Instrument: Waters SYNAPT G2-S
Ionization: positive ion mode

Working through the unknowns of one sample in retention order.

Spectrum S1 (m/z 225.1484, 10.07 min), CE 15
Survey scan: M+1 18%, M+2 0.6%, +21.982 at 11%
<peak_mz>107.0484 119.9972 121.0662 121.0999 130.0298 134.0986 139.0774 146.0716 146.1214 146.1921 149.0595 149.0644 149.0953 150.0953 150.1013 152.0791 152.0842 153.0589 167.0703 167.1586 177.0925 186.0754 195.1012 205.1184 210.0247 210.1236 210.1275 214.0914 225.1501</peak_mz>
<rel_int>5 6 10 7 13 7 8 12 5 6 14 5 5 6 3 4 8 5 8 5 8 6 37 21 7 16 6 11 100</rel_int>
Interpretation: Tentative composition C13H21O3+.

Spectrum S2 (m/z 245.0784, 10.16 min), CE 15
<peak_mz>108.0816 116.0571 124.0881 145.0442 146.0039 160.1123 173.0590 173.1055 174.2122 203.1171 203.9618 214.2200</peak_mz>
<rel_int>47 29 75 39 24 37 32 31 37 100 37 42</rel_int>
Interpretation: No confident formula. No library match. The spectrum may be mixed.

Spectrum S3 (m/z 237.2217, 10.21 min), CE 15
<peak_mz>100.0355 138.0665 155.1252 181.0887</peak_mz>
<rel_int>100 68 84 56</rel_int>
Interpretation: Tentative composition C16H29O+. Much of the strong signal is not assigned to this ion. The spectrum may be mixed.

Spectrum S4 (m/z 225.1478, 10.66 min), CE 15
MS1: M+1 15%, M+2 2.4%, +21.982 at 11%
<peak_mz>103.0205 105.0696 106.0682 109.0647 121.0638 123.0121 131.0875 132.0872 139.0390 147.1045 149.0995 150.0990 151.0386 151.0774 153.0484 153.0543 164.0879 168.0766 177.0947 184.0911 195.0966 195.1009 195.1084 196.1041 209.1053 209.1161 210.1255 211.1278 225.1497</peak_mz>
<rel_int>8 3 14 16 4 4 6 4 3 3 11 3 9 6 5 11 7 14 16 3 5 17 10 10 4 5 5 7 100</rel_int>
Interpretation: Tentative composition C13H21O3+.

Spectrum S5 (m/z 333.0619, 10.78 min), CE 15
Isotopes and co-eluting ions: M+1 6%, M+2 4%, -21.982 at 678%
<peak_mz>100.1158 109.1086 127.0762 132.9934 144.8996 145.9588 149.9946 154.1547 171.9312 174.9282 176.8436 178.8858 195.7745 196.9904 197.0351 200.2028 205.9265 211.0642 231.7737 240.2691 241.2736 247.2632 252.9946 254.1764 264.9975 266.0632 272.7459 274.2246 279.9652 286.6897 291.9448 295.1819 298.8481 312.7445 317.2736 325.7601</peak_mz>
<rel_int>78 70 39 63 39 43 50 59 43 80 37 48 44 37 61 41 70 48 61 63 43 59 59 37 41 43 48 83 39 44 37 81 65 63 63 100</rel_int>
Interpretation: Tentative composition C12H14N4NaO4S+. Another ion of the same compound would help confirm this. Much of the strong signal is not assigned to this ion.

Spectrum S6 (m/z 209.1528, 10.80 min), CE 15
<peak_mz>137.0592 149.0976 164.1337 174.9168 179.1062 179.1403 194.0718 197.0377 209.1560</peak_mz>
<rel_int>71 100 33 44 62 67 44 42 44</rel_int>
<label>"C8H9O2+ (loss of C5H12)" "C10H13O+ (loss of C3H8O)" "" "" "C11H15O2+ (loss of C2H6)" "" "" "" "C13H21O2+ (precursor)"</label>
Interpretation: Tentative composition C13H21O2+. This scan alone may not settle the call. The spectrum may be mixed.
Structure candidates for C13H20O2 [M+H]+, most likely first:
  (2-(1-Propoxyethoxy)ethyl)benzene, CCCOC(C)OCCc1ccccc1 23%
  something else 77%

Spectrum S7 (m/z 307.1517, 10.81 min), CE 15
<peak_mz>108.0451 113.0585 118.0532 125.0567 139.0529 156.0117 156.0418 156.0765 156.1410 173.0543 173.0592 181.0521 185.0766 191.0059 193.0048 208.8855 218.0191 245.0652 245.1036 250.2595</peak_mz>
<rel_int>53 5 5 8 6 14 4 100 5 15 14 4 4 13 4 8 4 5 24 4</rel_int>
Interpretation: No confident formula. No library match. The spectrum may be mixed.

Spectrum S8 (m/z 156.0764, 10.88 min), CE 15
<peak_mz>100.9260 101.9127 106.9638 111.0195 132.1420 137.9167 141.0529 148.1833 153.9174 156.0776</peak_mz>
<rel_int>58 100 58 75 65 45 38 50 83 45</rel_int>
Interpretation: Composition C6H10N3O2+; not identified further. Possibly formed in the source. Much of the strong signal is not assigned to this ion.

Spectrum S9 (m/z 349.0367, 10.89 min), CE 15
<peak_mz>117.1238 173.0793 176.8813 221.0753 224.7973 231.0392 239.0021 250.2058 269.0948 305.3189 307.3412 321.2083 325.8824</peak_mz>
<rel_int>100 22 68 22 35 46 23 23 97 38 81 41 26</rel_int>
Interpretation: Tentative composition C12H14KN4O4S+. Another ion of the same compound would help confirm this. Much of the strong signal is not assigned to this ion.

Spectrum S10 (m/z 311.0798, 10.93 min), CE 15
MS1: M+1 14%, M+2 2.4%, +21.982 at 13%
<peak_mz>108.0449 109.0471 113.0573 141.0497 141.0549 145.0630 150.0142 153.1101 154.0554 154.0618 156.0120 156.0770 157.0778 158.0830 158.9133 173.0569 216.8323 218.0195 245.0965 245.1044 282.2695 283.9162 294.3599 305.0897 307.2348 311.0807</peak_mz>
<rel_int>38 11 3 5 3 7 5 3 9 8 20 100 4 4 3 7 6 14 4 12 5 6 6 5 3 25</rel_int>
<label>"C6H6NO+" "" "" "" "" "" "" "" "" "C6H8N3O2+ (piece *Nc1cc(OC)nc(OC)n1)" "C6H6NO2S+ (piece *S(=O)(=O)c1ccc(N)cc1)" "C6H10N3O2+ (piece *Nc1cc(OC)nc(OC)n1)" "" "" "" "C6H9N2O4+" "" "" "" "C12H13N4O2+ (loss of H2O2S)" "" "" "" "" "" "C12H15N4O4S+ (precursor)"</label>
Interpretation: Likely Sulfadimethoxine, COc1cc(NS(=O)(=O)c2ccc(N)cc2)nc(OC)n1 (C12H14N4O4S, [M+H]+).
Structure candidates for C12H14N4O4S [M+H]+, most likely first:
  Sulfadimethoxine, COc1cc(NS(=O)(=O)c2ccc(N)cc2)nc(OC)n1 75%
  sulphamoprine, COc1cc(OC)nc(NS(=O)(=O)c2ccc(N)cc2)n1 16%
  Sulfadoxine, COc1ncnc(NS(=O)(=O)c2ccc(N)cc2)c1OC 4%
  something else 5%

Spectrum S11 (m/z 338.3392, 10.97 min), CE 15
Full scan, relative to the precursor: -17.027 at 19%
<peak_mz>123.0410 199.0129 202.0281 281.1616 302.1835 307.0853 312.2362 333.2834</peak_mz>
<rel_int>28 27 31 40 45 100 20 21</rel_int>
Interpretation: Tentative composition C22H44NO+. This scan alone may not settle the call. Much of the strong signal is not assigned to this ion.

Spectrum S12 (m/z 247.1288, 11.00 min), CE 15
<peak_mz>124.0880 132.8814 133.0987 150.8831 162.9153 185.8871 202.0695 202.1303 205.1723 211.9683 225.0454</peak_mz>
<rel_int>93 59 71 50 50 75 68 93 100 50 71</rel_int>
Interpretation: Tentative composition C13H20NaO3+. Another ion of the same compound would help confirm this. Much of the strong signal is not assigned to this ion. The spectrum may be mixed.

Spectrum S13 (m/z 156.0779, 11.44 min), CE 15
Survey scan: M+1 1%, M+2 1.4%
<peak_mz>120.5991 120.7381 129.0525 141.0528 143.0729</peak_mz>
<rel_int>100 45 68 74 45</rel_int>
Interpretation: Tentative composition C6H10N3O2+. Possibly formed in the source. Much of the strong signal is not assigned to this ion.

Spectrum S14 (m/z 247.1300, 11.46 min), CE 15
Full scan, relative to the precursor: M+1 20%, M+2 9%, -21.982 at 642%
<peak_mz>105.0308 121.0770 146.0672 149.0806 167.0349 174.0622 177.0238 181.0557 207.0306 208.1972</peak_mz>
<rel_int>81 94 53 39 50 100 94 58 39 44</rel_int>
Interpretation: Composition C13H20NaO3+; not identified further. Another ion of the same compound would help confirm this. Much of the strong signal is not assigned to this ion.

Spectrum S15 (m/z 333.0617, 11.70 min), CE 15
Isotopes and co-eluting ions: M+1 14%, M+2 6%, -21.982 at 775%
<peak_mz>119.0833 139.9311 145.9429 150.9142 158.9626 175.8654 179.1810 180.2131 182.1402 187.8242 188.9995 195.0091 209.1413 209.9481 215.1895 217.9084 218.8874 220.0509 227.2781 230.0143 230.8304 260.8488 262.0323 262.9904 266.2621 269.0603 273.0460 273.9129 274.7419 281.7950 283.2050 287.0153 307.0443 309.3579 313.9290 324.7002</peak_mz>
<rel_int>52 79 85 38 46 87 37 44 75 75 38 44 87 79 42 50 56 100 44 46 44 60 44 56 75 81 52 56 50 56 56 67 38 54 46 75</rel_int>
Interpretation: Composition C12H14N4NaO4S+; not identified further. Another ion of the same compound would help confirm this. Much of the strong signal is not assigned to this ion.
